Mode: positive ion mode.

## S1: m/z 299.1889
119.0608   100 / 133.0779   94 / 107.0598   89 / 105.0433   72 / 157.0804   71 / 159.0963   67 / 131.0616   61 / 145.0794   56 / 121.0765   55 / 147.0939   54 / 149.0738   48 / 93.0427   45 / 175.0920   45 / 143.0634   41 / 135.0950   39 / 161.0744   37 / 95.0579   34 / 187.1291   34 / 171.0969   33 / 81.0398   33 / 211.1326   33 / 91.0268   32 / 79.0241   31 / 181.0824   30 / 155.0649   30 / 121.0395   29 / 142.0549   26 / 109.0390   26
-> Low-mass fragments fit 121.0765 C7H9N2+, 119.0608 C7H7N2+, 107.0598 C6H7N2+. Retention 3.7 min.

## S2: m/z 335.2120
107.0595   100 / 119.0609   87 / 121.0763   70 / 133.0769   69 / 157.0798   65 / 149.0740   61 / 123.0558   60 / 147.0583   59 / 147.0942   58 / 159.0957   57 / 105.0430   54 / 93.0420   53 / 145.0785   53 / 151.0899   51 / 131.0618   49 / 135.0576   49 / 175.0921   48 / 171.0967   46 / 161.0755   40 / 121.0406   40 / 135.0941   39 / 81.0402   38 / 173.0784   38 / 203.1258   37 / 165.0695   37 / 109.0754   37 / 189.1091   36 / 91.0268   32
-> Low-mass fragments fit 123.0558 C6H7N2O+, 121.0763 C7H9N2+, 119.0609 C7H7N2+, 109.0754 C6H9N2+. Retention 3.9 min.

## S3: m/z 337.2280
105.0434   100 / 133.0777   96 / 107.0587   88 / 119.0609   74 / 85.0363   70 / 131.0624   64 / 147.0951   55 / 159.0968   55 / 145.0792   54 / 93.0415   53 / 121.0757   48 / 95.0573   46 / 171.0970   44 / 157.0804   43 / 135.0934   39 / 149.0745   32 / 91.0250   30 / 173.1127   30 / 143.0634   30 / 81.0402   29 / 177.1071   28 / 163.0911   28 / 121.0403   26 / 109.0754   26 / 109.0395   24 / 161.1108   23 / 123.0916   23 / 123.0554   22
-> Low-mass fragments fit 123.0916 C7H11N2+, 123.0554 C6H7N2O+, 121.0757 C7H9N2+, 119.0609 C7H7N2+, 109.0395 C5H5N2O+. Retention 4.2 min.

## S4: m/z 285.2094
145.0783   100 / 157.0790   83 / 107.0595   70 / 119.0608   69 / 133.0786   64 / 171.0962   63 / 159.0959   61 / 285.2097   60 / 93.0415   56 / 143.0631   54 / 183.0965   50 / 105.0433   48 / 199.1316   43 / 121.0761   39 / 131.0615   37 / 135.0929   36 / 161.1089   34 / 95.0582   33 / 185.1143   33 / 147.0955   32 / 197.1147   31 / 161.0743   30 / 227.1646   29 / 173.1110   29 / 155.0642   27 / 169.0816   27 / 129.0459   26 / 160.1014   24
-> Low-mass fragments fit 121.0761 C7H9N2+, 119.0608 C7H7N2+. Retention 3.7 min.

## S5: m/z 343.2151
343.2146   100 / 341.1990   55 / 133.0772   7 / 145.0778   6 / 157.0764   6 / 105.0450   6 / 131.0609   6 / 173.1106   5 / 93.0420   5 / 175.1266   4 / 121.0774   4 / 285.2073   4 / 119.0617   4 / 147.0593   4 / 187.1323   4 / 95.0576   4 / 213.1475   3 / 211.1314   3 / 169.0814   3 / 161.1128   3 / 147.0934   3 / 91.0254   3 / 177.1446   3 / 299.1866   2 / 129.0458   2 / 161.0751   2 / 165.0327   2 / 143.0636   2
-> Low-mass fragments fit 157.0764 C10H9N2+, 131.0609 C8H7N2+, 105.0450 C6H5N2+. Retention 3.9 min.

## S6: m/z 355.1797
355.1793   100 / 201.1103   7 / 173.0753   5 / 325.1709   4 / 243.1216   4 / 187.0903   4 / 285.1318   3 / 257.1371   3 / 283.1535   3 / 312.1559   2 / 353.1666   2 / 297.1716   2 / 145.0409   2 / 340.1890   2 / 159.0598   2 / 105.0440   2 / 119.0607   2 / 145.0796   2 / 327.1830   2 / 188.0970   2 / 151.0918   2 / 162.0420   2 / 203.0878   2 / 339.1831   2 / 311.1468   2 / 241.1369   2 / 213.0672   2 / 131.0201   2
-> Neutral losses: CO to 327.1830. Low-mass fragments fit 119.0607 C7H7N2+. Retention 3.9 min.

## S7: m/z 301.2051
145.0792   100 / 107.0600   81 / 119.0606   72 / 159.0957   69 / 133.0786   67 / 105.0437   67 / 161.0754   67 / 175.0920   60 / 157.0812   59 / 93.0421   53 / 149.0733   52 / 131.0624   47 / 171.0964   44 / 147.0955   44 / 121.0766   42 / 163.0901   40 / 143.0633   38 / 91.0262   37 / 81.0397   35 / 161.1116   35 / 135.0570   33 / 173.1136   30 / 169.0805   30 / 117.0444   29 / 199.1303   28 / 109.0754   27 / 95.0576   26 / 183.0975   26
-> Unknown. Retention 4.4 min.

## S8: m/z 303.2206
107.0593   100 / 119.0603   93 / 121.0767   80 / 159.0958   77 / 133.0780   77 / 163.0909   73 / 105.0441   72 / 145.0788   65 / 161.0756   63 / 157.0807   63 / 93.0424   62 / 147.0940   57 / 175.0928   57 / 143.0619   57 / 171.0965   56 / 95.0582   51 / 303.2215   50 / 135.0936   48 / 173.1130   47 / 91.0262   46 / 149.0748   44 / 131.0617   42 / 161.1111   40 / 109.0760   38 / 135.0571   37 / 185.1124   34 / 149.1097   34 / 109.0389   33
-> No annotation. Retention 4.5 min.

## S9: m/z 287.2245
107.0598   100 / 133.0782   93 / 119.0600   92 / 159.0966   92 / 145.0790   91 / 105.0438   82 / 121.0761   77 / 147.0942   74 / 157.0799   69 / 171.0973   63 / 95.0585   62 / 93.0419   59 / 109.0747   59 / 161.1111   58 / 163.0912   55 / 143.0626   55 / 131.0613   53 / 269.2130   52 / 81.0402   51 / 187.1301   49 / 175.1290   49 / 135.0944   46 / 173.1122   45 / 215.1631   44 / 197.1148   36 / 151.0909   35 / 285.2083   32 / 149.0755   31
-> Neutral losses: H2O to 269.2130. Low-mass fragments fit 121.0761 C7H9N2+, 119.0600 C7H7N2+. Retention 4.2 min.

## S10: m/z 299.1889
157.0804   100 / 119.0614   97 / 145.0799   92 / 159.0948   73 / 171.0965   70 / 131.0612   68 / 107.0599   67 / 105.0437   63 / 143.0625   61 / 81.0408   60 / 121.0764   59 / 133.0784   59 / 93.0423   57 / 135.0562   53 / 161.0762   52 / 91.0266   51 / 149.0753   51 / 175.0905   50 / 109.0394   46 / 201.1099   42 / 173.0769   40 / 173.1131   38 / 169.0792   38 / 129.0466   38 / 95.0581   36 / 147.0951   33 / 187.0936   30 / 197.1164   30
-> Low-mass fragments fit 121.0764 C7H9N2+, 109.0394 C5H5N2O+, 107.0599 C6H7N2+. Retention 4.6 min.

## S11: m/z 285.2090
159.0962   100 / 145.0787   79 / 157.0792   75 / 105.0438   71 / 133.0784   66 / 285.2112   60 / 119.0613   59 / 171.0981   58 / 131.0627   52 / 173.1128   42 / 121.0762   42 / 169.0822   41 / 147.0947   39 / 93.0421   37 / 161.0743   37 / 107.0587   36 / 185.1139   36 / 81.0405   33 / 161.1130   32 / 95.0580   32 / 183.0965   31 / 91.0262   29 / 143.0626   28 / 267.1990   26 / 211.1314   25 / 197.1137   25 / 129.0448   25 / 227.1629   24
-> Neutral losses: H2O to 267.1990. Low-mass fragments fit 129.0448 C8H5N2+, 121.0762 C7H9N2+. Retention 4.3 min.

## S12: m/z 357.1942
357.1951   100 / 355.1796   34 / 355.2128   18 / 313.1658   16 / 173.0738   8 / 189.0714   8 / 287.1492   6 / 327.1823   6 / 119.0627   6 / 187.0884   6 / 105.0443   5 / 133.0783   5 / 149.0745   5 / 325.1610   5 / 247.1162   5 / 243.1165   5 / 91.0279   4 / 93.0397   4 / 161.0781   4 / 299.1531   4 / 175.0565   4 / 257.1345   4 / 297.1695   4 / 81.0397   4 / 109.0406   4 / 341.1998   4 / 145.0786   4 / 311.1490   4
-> Neutral losses: CH2O to 327.1823. Low-mass fragments fit 105.0443 C6H5N2+. Retention 4.0 min.

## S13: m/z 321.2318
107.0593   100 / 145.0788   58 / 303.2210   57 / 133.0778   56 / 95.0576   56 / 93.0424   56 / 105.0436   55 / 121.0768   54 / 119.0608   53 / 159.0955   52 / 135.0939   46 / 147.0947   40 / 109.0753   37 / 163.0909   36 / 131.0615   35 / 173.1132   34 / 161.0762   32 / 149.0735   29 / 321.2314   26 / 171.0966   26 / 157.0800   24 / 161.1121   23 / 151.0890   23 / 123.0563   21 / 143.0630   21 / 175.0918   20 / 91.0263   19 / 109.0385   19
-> Neutral losses: H2O to 303.2210. Low-mass fragments fit 119.0608 C7H7N2+. Retention 4.4 min.

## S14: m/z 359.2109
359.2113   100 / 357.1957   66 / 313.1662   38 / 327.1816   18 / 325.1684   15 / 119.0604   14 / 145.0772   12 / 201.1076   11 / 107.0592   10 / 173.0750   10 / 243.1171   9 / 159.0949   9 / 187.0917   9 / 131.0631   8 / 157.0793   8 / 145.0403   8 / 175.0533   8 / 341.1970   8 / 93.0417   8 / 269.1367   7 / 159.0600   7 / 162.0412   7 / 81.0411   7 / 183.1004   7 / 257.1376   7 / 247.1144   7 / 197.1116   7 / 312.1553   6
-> Low-mass fragments fit 119.0604 C7H7N2+. Retention 4.1 min.

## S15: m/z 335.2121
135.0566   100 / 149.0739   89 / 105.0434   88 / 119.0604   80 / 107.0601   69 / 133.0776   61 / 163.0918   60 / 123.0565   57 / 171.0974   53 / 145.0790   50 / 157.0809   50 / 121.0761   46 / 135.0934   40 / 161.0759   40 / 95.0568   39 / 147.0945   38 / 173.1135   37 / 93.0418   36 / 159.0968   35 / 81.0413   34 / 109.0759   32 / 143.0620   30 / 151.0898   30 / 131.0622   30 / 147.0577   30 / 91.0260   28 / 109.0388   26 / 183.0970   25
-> Low-mass fragments fit 121.0761 C7H9N2+, 119.0604 C7H7N2+, 109.0759 C6H9N2+, 107.0601 C6H7N2+. Retention 4.3 min.

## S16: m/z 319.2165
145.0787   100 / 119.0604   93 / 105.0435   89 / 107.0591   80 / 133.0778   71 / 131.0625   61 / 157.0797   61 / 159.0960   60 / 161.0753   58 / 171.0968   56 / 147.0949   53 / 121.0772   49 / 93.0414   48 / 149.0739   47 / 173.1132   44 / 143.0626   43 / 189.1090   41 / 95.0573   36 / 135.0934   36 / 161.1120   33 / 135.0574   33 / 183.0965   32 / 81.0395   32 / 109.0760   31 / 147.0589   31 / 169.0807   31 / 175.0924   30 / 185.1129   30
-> Low-mass fragments fit 119.0604 C7H7N2+, 109.0760 C6H9N2+. Retention 4.1 min.

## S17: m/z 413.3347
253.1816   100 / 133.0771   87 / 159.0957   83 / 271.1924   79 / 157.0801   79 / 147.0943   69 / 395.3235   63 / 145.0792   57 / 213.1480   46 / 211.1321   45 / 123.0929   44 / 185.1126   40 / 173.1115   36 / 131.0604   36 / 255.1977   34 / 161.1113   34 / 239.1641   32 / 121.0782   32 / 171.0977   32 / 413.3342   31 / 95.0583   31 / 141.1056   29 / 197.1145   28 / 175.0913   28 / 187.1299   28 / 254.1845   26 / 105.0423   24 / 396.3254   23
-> Neutral losses: H2O to 395.3235. Low-mass fragments fit 131.0604 C8H7N2+. Retention 4.3 min.

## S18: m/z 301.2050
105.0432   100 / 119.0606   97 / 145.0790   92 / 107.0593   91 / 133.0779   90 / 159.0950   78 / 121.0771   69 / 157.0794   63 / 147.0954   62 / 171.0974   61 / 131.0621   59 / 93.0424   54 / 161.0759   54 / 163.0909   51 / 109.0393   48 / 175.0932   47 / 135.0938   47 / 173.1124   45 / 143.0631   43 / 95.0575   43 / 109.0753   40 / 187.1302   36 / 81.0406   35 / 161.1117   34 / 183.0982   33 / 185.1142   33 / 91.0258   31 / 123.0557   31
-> No confident match or formula. Retention 4.0 min.

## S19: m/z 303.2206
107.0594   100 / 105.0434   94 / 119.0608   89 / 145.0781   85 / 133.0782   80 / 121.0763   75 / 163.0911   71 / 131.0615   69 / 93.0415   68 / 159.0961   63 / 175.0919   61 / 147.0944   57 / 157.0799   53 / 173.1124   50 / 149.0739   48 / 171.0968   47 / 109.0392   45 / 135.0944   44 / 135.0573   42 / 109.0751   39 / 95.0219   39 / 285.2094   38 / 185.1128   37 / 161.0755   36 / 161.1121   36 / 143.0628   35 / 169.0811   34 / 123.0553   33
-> Neutral losses: H2O to 285.2094. Retention 3.8 min.

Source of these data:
Organism or sample type: Sarcophyton glaucum
Acquired on: maXis
Preparation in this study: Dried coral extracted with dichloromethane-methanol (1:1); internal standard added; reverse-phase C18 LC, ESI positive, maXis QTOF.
Material: soft coral tissue, dried
Extract: dichloromethane-methanol (1:1)
Method: C18 reverse phase, ESI positive, maXis
Latitude and longitude as deposited: 7.26 N, 134.52 E
Genotype: clade F
Data set: Sarcophyton coral samples from Palau
